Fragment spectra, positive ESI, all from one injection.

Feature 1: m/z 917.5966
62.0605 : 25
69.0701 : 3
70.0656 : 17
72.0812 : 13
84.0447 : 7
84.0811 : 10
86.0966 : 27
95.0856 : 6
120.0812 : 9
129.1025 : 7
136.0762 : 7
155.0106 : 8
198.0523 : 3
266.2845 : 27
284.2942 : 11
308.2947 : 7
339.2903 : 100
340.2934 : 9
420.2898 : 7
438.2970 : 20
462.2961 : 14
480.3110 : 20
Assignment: Tentative composition C44H91N2O13P2+. Another ion of the same compound would help confirm this. (p = 0.52). Observed at 381 s.
Peak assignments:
- 438.2970 = C21H45NO6P+
- 339.2903 = C21H39O3+
- 308.2947 = C20H38NO+
- 284.2942 = C18H38NO+
- 266.2845 = C18H36N+
- 155.0106 = C3H8O5P+
- 136.0762 = C8H10NO+
- 129.1025 = C6H13N2O+
- 120.0812 = C8H10N+
- 95.0856 = C7H11+
- 86.0966 = C5H12N+
- 84.0811 = C5H10N+
- 84.0447 = C4H6NO+
- 72.0812 = C4H10N+
- 70.0656 = C4H8N+
- 62.0605 = C2H8NO+

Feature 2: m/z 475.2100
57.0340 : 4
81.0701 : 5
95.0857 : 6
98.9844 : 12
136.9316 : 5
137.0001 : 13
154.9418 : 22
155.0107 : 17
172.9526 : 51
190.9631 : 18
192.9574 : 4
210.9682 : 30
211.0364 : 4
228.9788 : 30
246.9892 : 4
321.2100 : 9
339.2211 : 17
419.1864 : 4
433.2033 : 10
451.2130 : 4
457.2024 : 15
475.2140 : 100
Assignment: Low-mass fragments fit 95.0857 C7H11+, 81.0701 C6H9+, 57.0340 C3H5O+. Observed at 380 s.

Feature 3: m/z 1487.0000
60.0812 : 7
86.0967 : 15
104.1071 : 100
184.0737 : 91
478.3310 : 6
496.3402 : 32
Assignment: Low-mass fragments fit 104.1071 C5H14NO+, 86.0967 C5H12N+, 60.0812 C3H10N+. Possible markers: 104.1071 (choline). Observed at 375 s.

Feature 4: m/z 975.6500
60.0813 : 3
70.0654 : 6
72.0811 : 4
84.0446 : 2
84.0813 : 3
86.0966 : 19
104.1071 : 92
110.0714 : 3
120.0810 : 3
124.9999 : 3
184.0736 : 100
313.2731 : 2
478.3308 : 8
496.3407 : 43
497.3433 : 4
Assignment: Low-mass fragments fit 104.1071 C5H14NO+, 86.0966 C5H12N+, 70.0654 C4H8N+. Possible markers: 104.1071 (choline). Observed at 380 s.

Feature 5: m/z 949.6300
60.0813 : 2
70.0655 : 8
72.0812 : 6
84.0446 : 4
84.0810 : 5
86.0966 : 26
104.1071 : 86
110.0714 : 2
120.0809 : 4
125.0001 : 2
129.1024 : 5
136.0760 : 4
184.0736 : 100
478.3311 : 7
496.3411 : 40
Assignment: Low-mass fragments fit 104.1071 C5H14NO+, 86.0966 C5H12N+, 84.0810 C5H10N+, 72.0812 C4H10N+, 70.0655 C4H8N+. Possible markers: 104.1071 (choline). Observed at 375 s.

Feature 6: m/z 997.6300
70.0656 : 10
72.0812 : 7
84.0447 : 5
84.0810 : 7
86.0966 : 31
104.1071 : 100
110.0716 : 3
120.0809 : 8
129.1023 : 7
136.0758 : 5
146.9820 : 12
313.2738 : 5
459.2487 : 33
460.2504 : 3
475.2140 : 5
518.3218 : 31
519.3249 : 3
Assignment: Low-mass fragments fit 136.0758 C8H10NO+, 129.1023 C6H13N2O+, 120.0809 C8H10N+, 104.1071 C5H14NO+, 86.0966 C5H12N+, 84.0810 C5H10N+, 72.0812 C4H10N+, 70.0656 C4H8N+. Possible markers: 104.1071 (choline). Observed at 379 s.

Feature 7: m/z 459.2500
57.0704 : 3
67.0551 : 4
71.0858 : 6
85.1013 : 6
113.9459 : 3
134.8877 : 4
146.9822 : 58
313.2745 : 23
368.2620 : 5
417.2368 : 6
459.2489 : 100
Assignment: Tentative composition C21H41NaO7P+. Likely class: Glycerophospholipids. (p = 0.59). Observed at 378 s.
Ranked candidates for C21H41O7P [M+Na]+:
- CCCCCCCCCCCCCCCC(=O)OCC(O)COP1(=O)OCCO1 (in silico): 0.12
- other: 0.88
Peak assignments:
- 459.2489 = C21H41NaO7P+ (precursor)
- 417.2368 = C19H39NaO6P+ (C2H2O lost)
- 313.2745 = C19H37O3+ (C2H4NaO4P lost)
- 146.9822 = C2H5NaO4P+
- 85.1013 = C6H13+
- 71.0858 = C5H11+
- 67.0551 = C5H7+
- 57.0704 = C4H9+

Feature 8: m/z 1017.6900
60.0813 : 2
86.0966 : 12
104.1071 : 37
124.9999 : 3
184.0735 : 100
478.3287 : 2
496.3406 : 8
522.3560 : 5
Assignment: Low-mass fragments fit 104.1071 C5H14NO+, 86.0966 C5H12N+. Possible markers: 104.1071 (choline). Observed at 377 s.

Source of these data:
Organism or sample type: Mus musculus
Instrument: Q Exactive
Extract: methanol-water (1:1)
Material: colon
Method: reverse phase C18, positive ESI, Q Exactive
Data set: ABX 3D Mouse Plates 1-16
